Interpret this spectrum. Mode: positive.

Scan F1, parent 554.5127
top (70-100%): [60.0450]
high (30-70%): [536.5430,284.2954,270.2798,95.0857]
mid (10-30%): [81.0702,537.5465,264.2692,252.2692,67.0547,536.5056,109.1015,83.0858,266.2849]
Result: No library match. No formula scored well. Small ions: 109.1015 C8H13+, 95.0857 C7H11+, 83.0858 C6H11+, 81.0702 C6H9+, 67.0547 C5H7+, 60.0450 C2H6NO+. RT 401 s.

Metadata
Organism: Mus musculus
MS platform: Q-Exactive
Material: feces
Dataset: assorted dataset
Keywords: hypoxia atherosclerosis sleep apnea
